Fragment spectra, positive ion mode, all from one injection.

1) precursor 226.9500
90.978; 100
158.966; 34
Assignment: Probably not a sample metabolite as such: salt cluster ion, C3HO4F3Na3+. This scan alone may not settle the call. (p = 0.95). Observed at 10.4 min.

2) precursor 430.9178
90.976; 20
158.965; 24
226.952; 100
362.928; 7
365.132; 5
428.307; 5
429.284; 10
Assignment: Reads as inorganic or metal-containing ion. (p = 0.80). Observed at 10.1 min.

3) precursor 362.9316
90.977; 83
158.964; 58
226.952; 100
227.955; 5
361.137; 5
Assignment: Probably not a sample metabolite as such: salt cluster ion, C2H9O10SNa6+. (p = 0.97). Observed at 10.5 min.

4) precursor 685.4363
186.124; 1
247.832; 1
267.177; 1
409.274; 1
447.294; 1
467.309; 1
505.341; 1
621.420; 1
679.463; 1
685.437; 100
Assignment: Ion formula probably C42H63NaO4P+. This ion alone may not settle the call. Observed at 10.3 min.

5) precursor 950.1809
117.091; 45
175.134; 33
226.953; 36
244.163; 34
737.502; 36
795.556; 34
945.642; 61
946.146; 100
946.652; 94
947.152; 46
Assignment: By mass alone: 117.091 C6H13O2+. Observed at 9.8 min.

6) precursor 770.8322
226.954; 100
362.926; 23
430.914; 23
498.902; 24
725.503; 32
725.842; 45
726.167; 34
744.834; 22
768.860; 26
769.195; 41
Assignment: Probably not a sample metabolite as such: salt cluster ion, C10H14O22Na9K2+. (p = 0.58). Observed at 10.9 min.

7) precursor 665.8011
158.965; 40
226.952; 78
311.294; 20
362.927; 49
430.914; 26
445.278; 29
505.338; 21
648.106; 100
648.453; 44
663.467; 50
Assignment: Reads as inorganic or metal-containing ion. This scan alone may not settle the call. (p = 0.78). Observed at 9.9 min.

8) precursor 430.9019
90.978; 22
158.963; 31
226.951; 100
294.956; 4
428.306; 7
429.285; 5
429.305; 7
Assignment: Reads as inorganic or metal-containing ion. (p = 0.80). Observed at 10.1 min.

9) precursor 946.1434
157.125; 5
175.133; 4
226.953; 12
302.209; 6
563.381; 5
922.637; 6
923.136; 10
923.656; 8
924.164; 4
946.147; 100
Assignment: Unassigned. Observed at 9.7 min.

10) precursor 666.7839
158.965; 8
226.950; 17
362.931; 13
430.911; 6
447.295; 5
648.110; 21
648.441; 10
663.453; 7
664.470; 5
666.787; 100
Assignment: Reads as inorganic or metal-containing ion. This scan alone may not settle the call. (p = 0.78). Observed at 9.9 min.

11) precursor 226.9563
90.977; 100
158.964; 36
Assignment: Reads as inorganic or metal-containing ion. This scan alone may not settle the call. (p = 0.78). Observed at 10.7 min.

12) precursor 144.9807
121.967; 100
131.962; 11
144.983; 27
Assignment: Reads as inorganic or metal-containing ion. (p = 0.80). Observed at 10.2 min.

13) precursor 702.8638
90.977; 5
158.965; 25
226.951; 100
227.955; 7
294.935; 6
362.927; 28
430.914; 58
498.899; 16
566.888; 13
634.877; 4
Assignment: Probably not a sample metabolite as such: salt cluster ion, C10H6O16F6Na9+. (p = 0.91). Observed at 11.0 min.

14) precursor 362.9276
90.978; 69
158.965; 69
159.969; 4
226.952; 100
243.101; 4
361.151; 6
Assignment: Reads as inorganic or metal-containing ion. (p = 0.80). Observed at 10.9 min.

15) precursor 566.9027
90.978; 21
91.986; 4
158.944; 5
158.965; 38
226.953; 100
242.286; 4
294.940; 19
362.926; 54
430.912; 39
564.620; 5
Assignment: Reads as inorganic or metal-containing ion. (p = 0.80). Observed at 10.9 min.

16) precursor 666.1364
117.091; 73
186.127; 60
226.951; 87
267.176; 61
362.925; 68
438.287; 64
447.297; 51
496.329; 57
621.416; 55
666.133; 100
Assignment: Reads as inorganic or metal-containing ion. This scan alone may not settle the call. (p = 0.73). Observed at 10.1 min.

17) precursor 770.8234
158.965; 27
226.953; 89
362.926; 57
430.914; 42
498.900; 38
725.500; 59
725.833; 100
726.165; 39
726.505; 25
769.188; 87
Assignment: Probably not a sample metabolite as such: salt cluster ion, C10H14O22Na9K2+. (p = 0.58). Observed at 10.9 min.

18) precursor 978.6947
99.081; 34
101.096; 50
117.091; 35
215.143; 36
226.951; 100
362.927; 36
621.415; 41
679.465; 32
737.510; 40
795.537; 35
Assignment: By mass alone: 99.081 C6H11O+. Observed at 10.1 min.

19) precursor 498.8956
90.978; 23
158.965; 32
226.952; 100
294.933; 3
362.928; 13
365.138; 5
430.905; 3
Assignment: Reads as inorganic or metal-containing ion. (p = 0.80). Observed at 10.8 min.

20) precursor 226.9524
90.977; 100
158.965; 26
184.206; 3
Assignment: Probably not a sample metabolite as such: salt cluster ion, C3HO4F3Na3+. (p = 0.97). Observed at 10.7 min.

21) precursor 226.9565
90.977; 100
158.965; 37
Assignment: Reads as inorganic or metal-containing ion. This scan alone may not settle the call. (p = 0.67). Observed at 10.4 min.

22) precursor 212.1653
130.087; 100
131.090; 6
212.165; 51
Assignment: C12H22NO2+; most likely C12H21NO2 as [M+H]+. No structure assigned. This scan alone may not settle the call. (p = 0.80). Observed at 11.0 min.

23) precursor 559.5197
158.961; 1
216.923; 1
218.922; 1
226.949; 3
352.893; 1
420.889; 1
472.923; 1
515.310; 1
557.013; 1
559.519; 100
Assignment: Ion formula probably C34H68N2NaO2+. This ion alone may not settle the call. Observed at 10.4 min.

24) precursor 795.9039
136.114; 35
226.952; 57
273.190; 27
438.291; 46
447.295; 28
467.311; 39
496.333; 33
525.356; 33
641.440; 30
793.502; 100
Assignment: Not annotated. Observed at 10.4 min.

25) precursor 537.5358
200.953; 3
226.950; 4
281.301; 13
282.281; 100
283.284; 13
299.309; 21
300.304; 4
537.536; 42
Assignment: Composition C34H69N2O2+; not identified further. This scan alone may not settle the call. Observed at 10.5 min.

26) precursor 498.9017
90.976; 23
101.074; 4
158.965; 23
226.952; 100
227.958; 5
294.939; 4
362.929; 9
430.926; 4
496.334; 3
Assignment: Reads as inorganic or metal-containing ion. (p = 0.80). Observed at 10.4 min.

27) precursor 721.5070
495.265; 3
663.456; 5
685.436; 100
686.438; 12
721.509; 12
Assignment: Ion formula probably C44H70N2O4P+. This ion alone may not settle the call. Some main peaks are unassigned, so the spectrum may be mixed. Observed at 10.3 min.

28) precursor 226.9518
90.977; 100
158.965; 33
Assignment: Probably not a sample metabolite as such: salt cluster ion, C3HO4F3Na3+. (p = 0.97). Observed at 11.0 min.

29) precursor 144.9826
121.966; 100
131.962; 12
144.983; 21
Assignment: Reads as inorganic or metal-containing ion. (p = 0.80). Observed at 9.9 min.

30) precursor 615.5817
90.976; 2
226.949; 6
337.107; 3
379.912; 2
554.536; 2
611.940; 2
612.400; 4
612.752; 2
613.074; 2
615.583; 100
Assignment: Ion formula probably C38H76N2NaO2+. This ion alone may not settle the call. Observed at 10.8 min.

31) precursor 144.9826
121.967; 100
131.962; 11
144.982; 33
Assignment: Reads as inorganic or metal-containing ion. (p = 0.80). Observed at 11.0 min.

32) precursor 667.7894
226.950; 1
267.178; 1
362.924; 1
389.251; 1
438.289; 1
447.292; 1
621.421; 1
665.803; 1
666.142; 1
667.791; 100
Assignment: Reads as inorganic or metal-containing ion. This scan alone may not settle the call. (p = 0.78). Observed at 10.0 min.

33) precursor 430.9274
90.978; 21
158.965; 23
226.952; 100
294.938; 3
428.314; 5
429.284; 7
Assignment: Reads as inorganic or metal-containing ion. (p = 0.80). Observed at 10.9 min.

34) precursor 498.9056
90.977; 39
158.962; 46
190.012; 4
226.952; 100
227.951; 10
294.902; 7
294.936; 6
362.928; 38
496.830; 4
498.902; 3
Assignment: Reads as inorganic or metal-containing ion. (p = 0.80). Observed at 10.1 min.

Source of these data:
Organism: Homo sapiens
Instrument: maXis
Preparation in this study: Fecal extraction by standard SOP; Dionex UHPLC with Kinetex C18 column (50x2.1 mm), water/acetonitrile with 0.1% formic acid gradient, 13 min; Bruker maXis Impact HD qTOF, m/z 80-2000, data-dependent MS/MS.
Sample: material: feces
Project: Danone fermentation study
